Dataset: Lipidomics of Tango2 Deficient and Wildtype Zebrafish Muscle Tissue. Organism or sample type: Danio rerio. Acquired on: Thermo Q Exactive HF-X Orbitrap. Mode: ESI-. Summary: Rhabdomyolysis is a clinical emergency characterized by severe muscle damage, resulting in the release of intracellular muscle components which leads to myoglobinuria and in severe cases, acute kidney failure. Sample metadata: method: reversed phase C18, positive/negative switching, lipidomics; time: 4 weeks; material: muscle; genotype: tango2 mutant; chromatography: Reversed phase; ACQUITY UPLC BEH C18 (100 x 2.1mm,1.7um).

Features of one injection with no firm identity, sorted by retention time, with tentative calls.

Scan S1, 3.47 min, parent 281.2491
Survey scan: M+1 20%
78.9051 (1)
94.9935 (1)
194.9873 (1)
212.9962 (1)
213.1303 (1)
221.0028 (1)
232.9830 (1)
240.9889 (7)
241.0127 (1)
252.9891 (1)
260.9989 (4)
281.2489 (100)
Ion formula probably C18H33O2-. Possibly formed in the source.

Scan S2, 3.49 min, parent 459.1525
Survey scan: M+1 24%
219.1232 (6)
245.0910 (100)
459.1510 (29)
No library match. Formula candidates: C21H23N4O8-, score 0.24.

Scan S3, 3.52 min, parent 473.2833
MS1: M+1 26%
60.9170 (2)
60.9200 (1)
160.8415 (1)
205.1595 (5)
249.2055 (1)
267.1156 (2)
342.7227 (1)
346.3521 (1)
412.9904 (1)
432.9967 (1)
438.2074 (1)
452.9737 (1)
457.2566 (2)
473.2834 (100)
Ion formula probably C28H42O4P-. A better scan would help confirm this.

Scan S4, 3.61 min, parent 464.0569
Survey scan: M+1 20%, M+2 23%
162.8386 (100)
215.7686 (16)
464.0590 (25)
Reads as inorganic or metal-containing ion.

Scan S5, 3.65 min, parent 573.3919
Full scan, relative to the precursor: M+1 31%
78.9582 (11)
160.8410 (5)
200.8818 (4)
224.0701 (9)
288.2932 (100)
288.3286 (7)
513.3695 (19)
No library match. Formula candidates: C33H53N2O6-, score 0.25.

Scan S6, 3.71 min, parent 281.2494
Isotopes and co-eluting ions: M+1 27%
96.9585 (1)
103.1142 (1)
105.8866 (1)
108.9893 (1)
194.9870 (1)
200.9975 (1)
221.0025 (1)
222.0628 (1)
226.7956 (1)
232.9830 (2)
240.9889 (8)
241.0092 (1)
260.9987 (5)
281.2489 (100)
Ion formula probably C18H33O2-.

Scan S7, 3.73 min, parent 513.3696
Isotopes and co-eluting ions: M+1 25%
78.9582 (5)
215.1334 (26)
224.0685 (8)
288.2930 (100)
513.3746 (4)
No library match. Formula candidates: C23H53N4O6S-, score 0.19.

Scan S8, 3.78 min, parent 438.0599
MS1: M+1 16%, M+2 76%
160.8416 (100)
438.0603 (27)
Reads as inorganic or metal-containing ion. A better scan would help confirm this.

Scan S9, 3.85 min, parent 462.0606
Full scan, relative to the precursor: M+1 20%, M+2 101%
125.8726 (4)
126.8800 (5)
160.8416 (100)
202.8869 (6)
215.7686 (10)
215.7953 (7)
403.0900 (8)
Reads as inorganic or metal-containing ion.

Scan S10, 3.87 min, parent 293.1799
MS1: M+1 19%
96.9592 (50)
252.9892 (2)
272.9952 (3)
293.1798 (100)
Likely formula C14H30O4S ([M-H]-, ion C14H29O4S-).

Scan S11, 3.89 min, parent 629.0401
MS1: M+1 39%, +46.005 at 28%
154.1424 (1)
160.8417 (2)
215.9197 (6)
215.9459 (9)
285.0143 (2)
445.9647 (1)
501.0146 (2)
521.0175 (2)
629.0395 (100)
Reads as inorganic or metal-containing ion.

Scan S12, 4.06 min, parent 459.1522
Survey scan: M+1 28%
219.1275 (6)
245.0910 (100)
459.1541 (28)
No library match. Formula candidates: C21H23N4O8-, score 0.26.

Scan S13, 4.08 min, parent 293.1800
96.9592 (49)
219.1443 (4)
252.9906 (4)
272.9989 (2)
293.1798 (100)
Likely formula C14H30O4S ([M-H]-, ion C14H29O4S-).

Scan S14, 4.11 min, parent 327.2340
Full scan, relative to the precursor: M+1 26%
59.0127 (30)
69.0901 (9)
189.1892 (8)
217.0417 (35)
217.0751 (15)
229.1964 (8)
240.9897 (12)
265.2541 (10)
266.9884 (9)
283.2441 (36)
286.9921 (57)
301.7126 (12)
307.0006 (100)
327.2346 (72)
Peaks explained: 283.2441 C21H31-, 229.1964 C17H25-. Composition C22H31O2-; not identified further.

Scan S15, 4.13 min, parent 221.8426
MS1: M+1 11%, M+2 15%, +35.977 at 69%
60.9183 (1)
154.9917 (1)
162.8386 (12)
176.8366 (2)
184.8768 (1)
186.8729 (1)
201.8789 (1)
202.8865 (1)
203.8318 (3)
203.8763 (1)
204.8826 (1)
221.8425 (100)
Reads as inorganic or metal-containing ion.
